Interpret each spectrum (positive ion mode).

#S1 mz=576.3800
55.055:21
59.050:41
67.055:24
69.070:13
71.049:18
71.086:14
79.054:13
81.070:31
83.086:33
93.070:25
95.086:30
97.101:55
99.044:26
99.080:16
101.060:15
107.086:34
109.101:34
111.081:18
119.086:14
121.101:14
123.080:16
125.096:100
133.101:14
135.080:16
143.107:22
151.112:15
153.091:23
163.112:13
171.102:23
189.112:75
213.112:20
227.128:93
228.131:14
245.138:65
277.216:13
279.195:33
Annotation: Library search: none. Formula candidates: C33H55NO5P+ (100% of fragment height). By mass alone: 133.101 C10H13+, 119.086 C9H11+, 109.101 C8H13+, 107.086 C8H11+, 97.101 C7H13+, 95.086 C7H11+, 93.070 C7H9+, 83.086 C6H11+, 81.070 C6H9+, 79.054 C6H7+, 71.086 C5H11+, 69.070 C5H9+, 67.055 C5H7+, 59.050 C3H7O+, 55.055 C4H7+. Observed at 3.8 min.

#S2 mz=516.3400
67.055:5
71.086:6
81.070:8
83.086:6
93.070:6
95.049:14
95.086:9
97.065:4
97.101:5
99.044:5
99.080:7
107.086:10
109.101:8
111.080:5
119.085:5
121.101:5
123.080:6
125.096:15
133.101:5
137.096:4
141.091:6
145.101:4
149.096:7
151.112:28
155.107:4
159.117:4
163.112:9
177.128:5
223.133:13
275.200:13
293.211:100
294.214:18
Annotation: Best ion formula, uncertain: C23H50NO11+. Another ion of the same compound would help confirm this. Observed at 3.8 min.

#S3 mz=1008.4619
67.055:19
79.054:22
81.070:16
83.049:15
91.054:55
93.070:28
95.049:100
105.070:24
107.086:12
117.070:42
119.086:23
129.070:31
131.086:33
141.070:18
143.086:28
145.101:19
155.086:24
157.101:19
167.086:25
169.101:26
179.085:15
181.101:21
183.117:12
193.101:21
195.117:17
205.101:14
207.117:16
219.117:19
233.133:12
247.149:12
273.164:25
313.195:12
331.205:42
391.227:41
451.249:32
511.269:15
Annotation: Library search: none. No formula scored well. By mass alone: 169.101 C13H13+, 157.101 C12H13+, 155.086 C12H11+, 145.101 C11H13+, 143.086 C11H11+, 141.070 C11H9+, 131.086 C10H11+, 129.070 C10H9+, 119.086 C9H11+, 117.070 C9H9+, 107.086 C8H11+, 105.070 C8H9+, 93.070 C7H9+, 91.054 C7H7+, 81.070 C6H9+, 79.054 C6H7+, 67.055 C5H7+. Possible markers: 91.054 (benzyl or tropylium). Observed at 3.8 min.

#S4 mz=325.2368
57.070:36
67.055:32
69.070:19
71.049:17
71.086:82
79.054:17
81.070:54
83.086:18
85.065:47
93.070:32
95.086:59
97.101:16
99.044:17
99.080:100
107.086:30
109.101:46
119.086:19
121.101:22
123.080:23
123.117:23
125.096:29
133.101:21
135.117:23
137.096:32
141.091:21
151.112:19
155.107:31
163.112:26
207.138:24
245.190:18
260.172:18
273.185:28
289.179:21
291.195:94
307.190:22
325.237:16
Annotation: Best ion formula, uncertain: C19H33O4+. (p = 0.81). Observed at 3.8 min.
Annotated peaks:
325.237 = precursor
291.195 = C18H27O3+
273.185 = C18H25O2+
245.190 = C17H25O+
207.138 = C13H19O2+
163.112 = C11H15O+
155.107 = C9H15O2+
151.112 = C10H15O+
141.091 = C8H13O2+
137.096 = C9H13O+
135.117 = C10H15+
133.101 = C10H13+
123.117 = C9H15+
119.086 = C9H11+
109.101 = C8H13+
107.086 = C8H11+
99.080 = C6H11O+
99.044 = C5H7O2+
97.101 = C7H13+
95.086 = C7H11+
93.070 = C7H9+
85.065 = C5H9O+
83.086 = C6H11+
81.070 = C6H9+
79.054 = C6H7+
71.086 = C5H11+
71.049 = C4H7O+
69.070 = C5H9+
67.055 = C5H7+
57.070 = C4H9+

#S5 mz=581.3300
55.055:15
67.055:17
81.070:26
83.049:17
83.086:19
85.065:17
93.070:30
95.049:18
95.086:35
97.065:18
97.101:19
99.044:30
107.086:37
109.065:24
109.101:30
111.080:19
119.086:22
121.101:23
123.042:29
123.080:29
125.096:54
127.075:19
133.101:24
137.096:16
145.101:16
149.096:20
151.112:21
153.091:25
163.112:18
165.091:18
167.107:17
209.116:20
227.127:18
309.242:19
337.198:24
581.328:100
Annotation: Best ion formula, uncertain: C29H50NaO10+. Another ion of the same compound would help confirm this. (p = 0.57). Observed at 3.8 min.
Annotated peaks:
581.328 = precursor
337.198 = C17H30NaO5+
167.107 = C10H15O2+
165.091 = C10H13O2+
163.112 = C11H15O+
153.091 = C9H13O2+
151.112 = C10H15O+
149.096 = C10H13O+
145.101 = C11H13+
137.096 = C9H13O+
133.101 = C10H13+
127.075 = C7H11O2+
123.042 = C5H8NaO2+
119.086 = C9H11+
111.080 = C7H11O+
109.101 = C8H13+
109.065 = C7H9O+
107.086 = C8H11+
99.044 = C5H7O2+
97.101 = C7H13+
97.065 = C6H9O+
95.086 = C7H11+
95.049 = C6H7O+
93.070 = C7H9+
85.065 = C5H9O+
83.086 = C6H11+
83.049 = C5H7O+
81.070 = C6H9+
67.055 = C5H7+
55.055 = C4H7+

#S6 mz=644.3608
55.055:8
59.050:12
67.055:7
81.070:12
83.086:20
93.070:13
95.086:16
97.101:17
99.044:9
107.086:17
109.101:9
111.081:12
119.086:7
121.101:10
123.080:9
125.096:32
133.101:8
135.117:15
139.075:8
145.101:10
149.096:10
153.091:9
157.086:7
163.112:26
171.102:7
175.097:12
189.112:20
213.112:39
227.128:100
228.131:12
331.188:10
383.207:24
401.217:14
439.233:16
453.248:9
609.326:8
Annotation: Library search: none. No formula scored well. By mass alone: 145.101 C11H13+, 135.117 C10H15+, 133.101 C10H13+, 119.086 C9H11+, 109.101 C8H13+, 107.086 C8H11+, 97.101 C7H13+, 95.086 C7H11+, 93.070 C7H9+, 83.086 C6H11+, 81.070 C6H9+, 67.055 C5H7+, 59.050 C3H7O+, 55.055 C4H7+. Observed at 3.8 min.

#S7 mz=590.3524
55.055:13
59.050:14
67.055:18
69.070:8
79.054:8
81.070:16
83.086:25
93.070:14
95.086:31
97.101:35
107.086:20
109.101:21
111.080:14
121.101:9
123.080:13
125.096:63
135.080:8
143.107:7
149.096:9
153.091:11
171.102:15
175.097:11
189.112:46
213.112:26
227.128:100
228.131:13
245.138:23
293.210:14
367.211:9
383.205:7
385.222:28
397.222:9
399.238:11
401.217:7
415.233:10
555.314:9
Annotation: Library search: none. Formula candidates: C29H52NO11+ (96% of fragment height). By mass alone: 109.101 C8H13+, 107.086 C8H11+, 97.101 C7H13+, 95.086 C7H11+, 93.070 C7H9+, 83.086 C6H11+, 81.070 C6H9+, 79.054 C6H7+, 69.070 C5H9+, 67.055 C5H7+, 59.050 C3H7O+, 55.055 C4H7+. Observed at 3.8 min.

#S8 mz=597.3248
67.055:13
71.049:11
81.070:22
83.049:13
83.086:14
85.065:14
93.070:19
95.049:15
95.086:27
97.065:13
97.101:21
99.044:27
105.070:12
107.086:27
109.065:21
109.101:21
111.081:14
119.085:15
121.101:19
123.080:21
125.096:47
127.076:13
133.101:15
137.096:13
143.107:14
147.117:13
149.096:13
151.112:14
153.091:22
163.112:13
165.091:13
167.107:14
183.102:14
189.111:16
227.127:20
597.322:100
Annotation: Best ion formula, uncertain: C29H50NaO11+. This scan alone may not settle the call. (p = 0.69). Observed at 3.7 min.
Annotated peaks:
597.322 = precursor
227.127 = C12H19O4+
183.102 = C10H15O3+
167.107 = C10H15O2+
165.091 = C10H13O2+
163.112 = C11H15O+
153.091 = C9H13O2+
151.112 = C10H15O+
149.096 = C10H13O+
147.117 = C11H15+
143.107 = C8H15O2+
137.096 = C9H13O+
133.101 = C10H13+
127.076 = C7H11O2+
119.085 = C9H11+
111.081 = C7H11O+
109.101 = C8H13+
109.065 = C7H9O+
107.086 = C8H11+
105.070 = C8H9+
99.044 = C5H7O2+
97.101 = C7H13+
97.065 = C6H9O+
95.086 = C7H11+
95.049 = C6H7O+
93.070 = C7H9+
85.065 = C5H9O+
83.086 = C6H11+
83.049 = C5H7O+
81.070 = C6H9+
71.049 = C4H7O+
67.055 = C5H7+

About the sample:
Source: Homo sapiens
Mass spectrometer: Q Exactive
Method: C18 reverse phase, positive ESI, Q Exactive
Extract: ethanol-water (9:1)
Time: day 1
Material: arm skin swab
Keywords: SEED, untargeted metabolomics, fecal
